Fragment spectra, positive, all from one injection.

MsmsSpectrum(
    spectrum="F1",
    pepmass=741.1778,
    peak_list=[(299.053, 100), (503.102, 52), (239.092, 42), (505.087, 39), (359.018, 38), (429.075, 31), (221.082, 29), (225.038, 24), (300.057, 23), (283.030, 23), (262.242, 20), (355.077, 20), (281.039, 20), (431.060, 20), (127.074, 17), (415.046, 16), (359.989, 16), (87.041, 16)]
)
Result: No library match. Candidate ion formulas, none certain: C22H37N4O24+ (100% of fragment height). Retention time: 548 s.

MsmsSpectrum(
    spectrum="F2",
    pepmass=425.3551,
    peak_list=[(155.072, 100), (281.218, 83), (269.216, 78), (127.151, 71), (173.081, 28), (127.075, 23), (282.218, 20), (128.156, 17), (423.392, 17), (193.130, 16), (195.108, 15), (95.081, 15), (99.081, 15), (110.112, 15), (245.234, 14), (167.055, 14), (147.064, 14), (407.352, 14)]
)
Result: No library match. Formula: undetermined. Low-mass fragments fit 99.081 C6H11O+. Retention time: 553 s.

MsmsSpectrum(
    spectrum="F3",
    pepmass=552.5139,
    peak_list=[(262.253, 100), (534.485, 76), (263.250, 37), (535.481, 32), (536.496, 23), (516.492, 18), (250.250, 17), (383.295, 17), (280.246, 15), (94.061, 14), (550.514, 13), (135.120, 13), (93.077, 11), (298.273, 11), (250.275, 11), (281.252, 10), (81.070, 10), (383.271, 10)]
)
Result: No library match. Formula: undetermined. Losses from the precursor: 2 H2O to 516.492. Low-mass fragments fit 81.070 C6H9+. Retention time: 555 s.

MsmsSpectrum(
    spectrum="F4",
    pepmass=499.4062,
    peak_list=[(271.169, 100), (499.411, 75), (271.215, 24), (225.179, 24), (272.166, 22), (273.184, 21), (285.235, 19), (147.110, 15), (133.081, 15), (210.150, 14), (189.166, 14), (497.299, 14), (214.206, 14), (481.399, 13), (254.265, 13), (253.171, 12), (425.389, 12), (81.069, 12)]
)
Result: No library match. Formula: undetermined. Losses from the precursor: H2O to 481.399. Retention time: 564 s.

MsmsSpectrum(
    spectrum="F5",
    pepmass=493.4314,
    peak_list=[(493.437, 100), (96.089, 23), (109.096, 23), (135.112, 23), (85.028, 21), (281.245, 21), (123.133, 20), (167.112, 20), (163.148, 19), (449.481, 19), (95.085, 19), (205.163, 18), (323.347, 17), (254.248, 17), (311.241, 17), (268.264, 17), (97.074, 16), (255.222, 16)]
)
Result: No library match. Formula: undetermined. Low-mass fragments fit 163.148 C12H19+, 135.112 C5H15N2O2+, 85.028 C4H5O2+. Retention time: 576 s.

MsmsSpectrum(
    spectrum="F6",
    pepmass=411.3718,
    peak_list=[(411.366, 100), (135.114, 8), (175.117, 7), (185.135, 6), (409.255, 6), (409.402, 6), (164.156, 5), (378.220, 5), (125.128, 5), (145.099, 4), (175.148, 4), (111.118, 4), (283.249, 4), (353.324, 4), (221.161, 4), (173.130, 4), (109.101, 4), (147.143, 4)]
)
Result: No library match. Formula: undetermined. Low-mass fragments fit 111.118 C8H15+. Retention time: 581 s.

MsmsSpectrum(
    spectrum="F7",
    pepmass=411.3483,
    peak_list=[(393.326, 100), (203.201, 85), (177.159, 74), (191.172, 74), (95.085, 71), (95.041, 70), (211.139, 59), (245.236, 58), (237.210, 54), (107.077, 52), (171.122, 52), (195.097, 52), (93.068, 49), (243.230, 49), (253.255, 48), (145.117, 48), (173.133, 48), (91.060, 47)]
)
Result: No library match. Formula: undetermined. Low-mass fragments fit 173.133 C13H17+. Retention time: 586 s.

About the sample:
Source: Homo sapiens
Acquired on: maXis
Preparation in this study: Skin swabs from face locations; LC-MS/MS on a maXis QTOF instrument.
This injection: material: facial skin swab; treatment: Colgate facial cleanser; time: day 1, 8 hours after first use
Data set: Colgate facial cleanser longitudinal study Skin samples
Tags: Facial cleanser, skin, temporal
